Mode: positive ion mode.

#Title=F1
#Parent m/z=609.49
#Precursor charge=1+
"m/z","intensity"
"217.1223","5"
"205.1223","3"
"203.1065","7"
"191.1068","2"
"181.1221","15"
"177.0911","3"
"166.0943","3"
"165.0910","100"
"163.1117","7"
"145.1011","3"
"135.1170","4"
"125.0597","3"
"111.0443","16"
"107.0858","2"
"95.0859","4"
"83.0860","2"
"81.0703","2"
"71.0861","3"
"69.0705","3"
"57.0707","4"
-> Fragments with one fitting formula: 163.1117 C11H15O+, 111.0443 C6H7O2+. Eluted at 605 s.

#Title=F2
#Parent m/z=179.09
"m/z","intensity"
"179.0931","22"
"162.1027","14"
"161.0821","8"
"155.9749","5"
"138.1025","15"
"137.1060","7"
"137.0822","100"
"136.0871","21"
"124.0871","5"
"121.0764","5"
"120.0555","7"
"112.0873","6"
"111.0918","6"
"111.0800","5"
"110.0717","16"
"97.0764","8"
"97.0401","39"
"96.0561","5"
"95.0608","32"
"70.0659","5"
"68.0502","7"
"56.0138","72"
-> Fragments with one fitting formula: 137.0822 C6H9N4+, 112.0873 C5H10N3+, 111.0918 C6H11N2+, 110.0717 C5H8N3+, 97.0764 C5H9N2+, 97.0401 C4H5N2O+, 96.0561 C4H6N3+, 95.0608 C5H7N2+, 68.0502 C4H6N+. Possible markers: 110.0717 (histidine immonium). Eluted at 607 s.

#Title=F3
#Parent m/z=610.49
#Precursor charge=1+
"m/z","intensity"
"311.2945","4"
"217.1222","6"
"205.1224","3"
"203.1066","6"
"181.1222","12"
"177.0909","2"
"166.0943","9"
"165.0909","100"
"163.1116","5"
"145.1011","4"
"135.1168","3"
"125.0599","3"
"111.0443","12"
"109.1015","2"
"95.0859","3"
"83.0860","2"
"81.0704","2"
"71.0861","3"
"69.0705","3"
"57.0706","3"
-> Fragments with one fitting formula: 111.0443 C6H7O2+. Eluted at 607 s.

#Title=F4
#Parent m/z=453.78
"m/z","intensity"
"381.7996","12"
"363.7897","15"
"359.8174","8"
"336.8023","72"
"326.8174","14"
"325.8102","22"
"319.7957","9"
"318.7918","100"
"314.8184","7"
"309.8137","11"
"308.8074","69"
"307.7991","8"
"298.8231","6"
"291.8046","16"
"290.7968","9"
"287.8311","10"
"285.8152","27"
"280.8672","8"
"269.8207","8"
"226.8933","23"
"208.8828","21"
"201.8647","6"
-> Likely inorganic or metal-containing ion. Estimated probability 0.80. Eluted at 611 s.

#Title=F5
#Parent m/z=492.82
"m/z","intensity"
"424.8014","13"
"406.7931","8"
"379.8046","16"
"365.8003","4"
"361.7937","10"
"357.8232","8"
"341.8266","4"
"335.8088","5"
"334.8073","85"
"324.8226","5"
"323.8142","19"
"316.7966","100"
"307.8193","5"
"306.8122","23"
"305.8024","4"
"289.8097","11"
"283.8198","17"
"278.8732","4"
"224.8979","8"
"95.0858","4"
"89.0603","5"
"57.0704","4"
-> Likely inorganic or metal-containing ion. Estimated probability 0.80. Eluted at 609 s.

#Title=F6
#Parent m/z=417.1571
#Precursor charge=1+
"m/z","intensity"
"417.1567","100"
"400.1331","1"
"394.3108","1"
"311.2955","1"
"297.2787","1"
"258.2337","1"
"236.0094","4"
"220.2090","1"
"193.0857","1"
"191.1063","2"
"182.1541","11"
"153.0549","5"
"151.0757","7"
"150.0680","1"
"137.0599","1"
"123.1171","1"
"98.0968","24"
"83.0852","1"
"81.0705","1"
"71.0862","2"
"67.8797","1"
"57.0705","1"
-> Fragments with one fitting formula: 153.0549 C8H9O3+, 151.0757 C9H11O2+, 98.0968 C6H12N+, 81.0705 C6H9+, 71.0862 C5H11+, 57.0705 C4H9+. Eluted at 612 s.

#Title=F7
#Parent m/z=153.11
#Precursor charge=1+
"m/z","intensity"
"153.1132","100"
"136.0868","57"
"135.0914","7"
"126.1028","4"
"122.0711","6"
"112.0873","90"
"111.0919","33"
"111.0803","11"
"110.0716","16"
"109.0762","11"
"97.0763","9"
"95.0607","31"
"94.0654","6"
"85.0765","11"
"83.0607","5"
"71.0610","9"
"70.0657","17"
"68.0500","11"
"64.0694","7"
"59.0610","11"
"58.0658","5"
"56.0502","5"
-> Fragments with one fitting formula: 85.0765 C4H9N2+, 71.0610 C3H7N2+, 70.0657 C4H8N+, 59.0610 C2H7N2+. Possible markers: 70.0657 (proline immonium). Eluted at 611 s.

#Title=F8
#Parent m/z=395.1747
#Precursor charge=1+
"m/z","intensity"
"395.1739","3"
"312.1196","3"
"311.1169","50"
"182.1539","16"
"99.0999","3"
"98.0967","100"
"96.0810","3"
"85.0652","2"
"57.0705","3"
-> Fragments with one fitting formula: 98.0967 C6H12N+. Eluted at 612 s.

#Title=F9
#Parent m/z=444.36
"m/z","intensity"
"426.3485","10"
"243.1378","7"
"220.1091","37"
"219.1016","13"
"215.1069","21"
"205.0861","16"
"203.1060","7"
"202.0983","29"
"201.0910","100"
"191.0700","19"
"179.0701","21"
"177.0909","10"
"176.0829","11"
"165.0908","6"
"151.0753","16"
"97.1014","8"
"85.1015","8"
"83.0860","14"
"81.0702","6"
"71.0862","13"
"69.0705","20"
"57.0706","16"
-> Fragments with one fitting formula: 97.1014 C7H13+, 85.1015 C6H13+, 83.0860 C6H11+, 81.0702 C6H9+, 71.0862 C5H11+, 69.0705 C5H9+. Eluted at 609 s.

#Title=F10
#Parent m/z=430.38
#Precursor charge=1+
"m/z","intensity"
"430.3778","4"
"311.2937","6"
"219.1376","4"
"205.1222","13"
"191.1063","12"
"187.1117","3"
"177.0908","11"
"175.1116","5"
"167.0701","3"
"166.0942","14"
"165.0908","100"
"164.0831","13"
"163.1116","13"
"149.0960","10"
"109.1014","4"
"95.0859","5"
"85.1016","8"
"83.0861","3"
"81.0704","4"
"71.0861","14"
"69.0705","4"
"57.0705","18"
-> Fragments with one fitting formula: 163.1116 C11H15O+, 149.0960 C10H13O+, 95.0859 C7H11+, 85.1016 C6H13+, 71.0861 C5H11+. Eluted at 612 s.

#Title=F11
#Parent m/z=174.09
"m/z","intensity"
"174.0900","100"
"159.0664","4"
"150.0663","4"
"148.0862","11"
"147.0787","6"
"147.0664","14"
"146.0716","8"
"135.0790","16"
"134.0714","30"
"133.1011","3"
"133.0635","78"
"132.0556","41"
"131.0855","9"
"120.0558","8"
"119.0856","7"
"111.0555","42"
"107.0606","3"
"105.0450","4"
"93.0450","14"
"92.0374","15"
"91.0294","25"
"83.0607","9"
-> Fragments with one fitting formula: 147.0664 C7H7N4+, 146.0716 C8H8N3+, 134.0714 C7H8N3+, 132.0556 C7H6N3+, 131.0855 C10H11+, 120.0558 C6H6N3+, 119.0856 C9H11+. Eluted at 608 s.

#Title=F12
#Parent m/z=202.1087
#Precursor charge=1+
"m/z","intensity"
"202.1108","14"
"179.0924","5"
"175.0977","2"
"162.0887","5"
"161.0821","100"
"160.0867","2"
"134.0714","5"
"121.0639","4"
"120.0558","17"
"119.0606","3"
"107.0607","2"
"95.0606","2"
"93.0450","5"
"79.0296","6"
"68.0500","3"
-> Fragments with one fitting formula: 161.0821 C8H9N4+, 120.0558 C6H6N3+, 93.0450 C5H5N2+, 79.0296 C4H3N2+. Eluted at 606 s.

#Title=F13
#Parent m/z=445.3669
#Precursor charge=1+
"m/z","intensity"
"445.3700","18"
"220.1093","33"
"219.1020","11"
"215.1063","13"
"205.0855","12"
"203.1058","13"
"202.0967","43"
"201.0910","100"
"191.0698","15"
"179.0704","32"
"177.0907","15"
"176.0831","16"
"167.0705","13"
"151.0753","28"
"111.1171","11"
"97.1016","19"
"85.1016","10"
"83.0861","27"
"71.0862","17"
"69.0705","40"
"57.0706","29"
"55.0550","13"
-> Fragments with one fitting formula: 111.1171 C8H15+, 97.1016 C7H13+, 85.1016 C6H13+, 83.0861 C6H11+, 69.0705 C5H9+. Eluted at 608 s.

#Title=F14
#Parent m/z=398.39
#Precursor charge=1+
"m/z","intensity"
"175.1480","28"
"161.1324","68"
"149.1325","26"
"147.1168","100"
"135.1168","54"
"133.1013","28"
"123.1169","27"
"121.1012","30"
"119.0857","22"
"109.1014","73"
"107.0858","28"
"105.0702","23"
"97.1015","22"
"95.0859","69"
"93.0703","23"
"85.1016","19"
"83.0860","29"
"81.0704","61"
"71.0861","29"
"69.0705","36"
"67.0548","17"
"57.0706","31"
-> Fragments with one fitting formula: 161.1324 C12H17+, 149.1325 C11H17+, 147.1168 C11H15+, 135.1168 C10H15+, 133.1013 C10H13+, 123.1169 C9H15+, 121.1012 C9H13+, 119.0857 C9H11+, 109.1014 C8H13+, 107.0858 C8H11+, 105.0702 C8H9+, 97.1015 C7H13+, 95.0859 C7H11+, 93.0703 C7H9+, 85.1016 C6H13+, 83.0860 C6H11+, 81.0704 C6H9+, 71.0861 C5H11+, 69.0705 C5H9+, 67.0548 C5H7+. Eluted at 616 s.

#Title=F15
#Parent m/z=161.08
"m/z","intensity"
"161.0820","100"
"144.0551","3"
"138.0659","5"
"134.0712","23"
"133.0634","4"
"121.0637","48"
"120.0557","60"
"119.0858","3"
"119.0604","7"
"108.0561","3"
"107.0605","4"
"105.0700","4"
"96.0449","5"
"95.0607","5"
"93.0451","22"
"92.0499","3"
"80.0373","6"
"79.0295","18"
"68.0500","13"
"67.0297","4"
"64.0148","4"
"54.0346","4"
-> Fragments with one fitting formula: 108.0561 C5H6N3+, 107.0605 C6H7N2+, 96.0449 C5H6NO+, 95.0607 C5H7N2+, 93.0451 C5H5N2+, 92.0499 C6H6N+, 79.0295 C4H3N2+, 68.0500 C4H6N+, 67.0297 C3H3N2+. Eluted at 608 s.

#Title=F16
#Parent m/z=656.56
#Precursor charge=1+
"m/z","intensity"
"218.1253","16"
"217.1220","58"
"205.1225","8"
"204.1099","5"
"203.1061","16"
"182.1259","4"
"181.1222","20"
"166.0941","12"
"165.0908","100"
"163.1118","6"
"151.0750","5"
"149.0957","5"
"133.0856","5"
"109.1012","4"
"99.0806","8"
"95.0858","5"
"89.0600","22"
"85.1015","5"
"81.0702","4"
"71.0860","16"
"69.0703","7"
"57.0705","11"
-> Fragments with one fitting formula: 163.1118 C11H15O+, 99.0806 C6H11O+, 89.0600 C4H9O2+, 85.1015 C6H13+, 71.0860 C5H11+, 69.0703 C5H9+, 57.0705 C4H9+. Possible markers: 89.0600 (polyethylene glycol unit). Eluted at 606 s.

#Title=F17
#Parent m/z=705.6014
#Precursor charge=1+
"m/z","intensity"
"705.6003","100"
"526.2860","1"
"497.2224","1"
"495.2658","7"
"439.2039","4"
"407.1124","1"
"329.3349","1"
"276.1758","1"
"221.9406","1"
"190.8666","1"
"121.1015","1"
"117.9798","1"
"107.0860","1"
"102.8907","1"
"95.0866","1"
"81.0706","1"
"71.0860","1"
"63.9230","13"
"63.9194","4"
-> Fragments with one fitting formula: 121.1015 C9H13+, 107.0860 C8H11+, 81.0706 C6H9+, 71.0860 C5H11+. Eluted at 607 s.

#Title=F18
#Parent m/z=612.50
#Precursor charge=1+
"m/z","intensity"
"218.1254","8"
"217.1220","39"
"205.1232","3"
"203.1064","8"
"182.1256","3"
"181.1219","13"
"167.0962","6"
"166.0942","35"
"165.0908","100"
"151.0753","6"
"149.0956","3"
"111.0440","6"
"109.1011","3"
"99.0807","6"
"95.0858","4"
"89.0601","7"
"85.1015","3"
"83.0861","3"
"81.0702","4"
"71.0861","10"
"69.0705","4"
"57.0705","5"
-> Fragments with one fitting formula: 111.0440 C6H7O2+, 99.0807 C6H11O+, 89.0601 C4H9O2+, 71.0861 C5H11+. Eluted at 606 s.

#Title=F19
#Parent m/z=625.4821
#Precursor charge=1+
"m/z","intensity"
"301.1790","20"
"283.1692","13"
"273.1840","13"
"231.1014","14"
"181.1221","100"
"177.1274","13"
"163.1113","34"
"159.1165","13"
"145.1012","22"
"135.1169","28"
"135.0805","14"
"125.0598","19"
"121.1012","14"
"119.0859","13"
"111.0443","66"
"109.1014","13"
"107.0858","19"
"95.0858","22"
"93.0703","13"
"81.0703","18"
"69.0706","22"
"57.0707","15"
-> Fragments with one fitting formula: 145.1012 C11H13+, 135.1169 C10H15+, 135.0805 C9H11O+, 125.0598 C7H9O2+, 121.1012 C9H13+, 119.0859 C9H11+, 111.0443 C6H7O2+, 109.1014 C8H13+, 107.0858 C8H11+, 95.0858 C7H11+, 93.0703 C7H9+, 81.0703 C6H9+. Eluted at 605 s.

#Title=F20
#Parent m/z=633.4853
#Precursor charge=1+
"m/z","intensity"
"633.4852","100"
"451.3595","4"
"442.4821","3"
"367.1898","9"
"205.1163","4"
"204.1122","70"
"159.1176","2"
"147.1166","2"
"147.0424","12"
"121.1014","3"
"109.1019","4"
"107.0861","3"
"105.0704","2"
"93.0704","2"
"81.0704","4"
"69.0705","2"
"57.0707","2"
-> Fragments with one fitting formula: 109.1019 C8H13+, 81.0704 C6H9+. Eluted at 605 s.

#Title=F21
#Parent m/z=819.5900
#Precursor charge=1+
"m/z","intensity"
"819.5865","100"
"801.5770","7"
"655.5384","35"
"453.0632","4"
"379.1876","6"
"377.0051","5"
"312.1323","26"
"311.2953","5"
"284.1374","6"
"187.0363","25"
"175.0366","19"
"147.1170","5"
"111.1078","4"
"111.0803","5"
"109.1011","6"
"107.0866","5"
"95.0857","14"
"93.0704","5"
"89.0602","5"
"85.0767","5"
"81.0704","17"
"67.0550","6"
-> Fragments with one fitting formula: 147.1170 C11H15+, 111.0803 C7H11O+, 109.1011 C8H13+, 95.0857 C7H11+, 93.0704 C7H9+, 89.0602 C4H9O2+, 85.0767 C4H9N2+, 81.0704 C6H9+. Eluted at 613 s.

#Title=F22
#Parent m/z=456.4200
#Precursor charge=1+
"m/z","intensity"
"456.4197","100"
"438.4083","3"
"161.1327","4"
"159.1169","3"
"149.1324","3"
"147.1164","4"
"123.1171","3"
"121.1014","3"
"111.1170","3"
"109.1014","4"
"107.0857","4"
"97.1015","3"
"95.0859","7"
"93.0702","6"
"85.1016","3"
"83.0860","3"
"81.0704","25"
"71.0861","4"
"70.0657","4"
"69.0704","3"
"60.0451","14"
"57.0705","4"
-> Fragments with one fitting formula: 161.1327 C12H17+, 159.1169 C12H15+, 149.1324 C11H17+, 123.1171 C9H15+, 121.1014 C9H13+, 111.1170 C8H15+, 109.1014 C8H13+, 107.0857 C8H11+, 97.1015 C7H13+, 95.0859 C7H11+, 93.0702 C7H9+, 85.1016 C6H13+, 83.0860 C6H11+, 81.0704 C6H9+, 71.0861 C5H11+, 70.0657 C4H8N+, 69.0704 C5H9+, 57.0705 C4H9+. Eluted at 616 s.

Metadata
Organism or sample type: Euphorbiaceae
Instrument: Q-Exactive Plus
Preparation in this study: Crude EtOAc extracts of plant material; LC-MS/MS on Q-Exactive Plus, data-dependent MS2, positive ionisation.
Method: Q-Exactive Plus, ddMS2, positive mode
Material: plant crude extract
Setting: New Caledonia
Extract: ethyl acetate
Data set: New Caledonian Euphorbiaceae part2
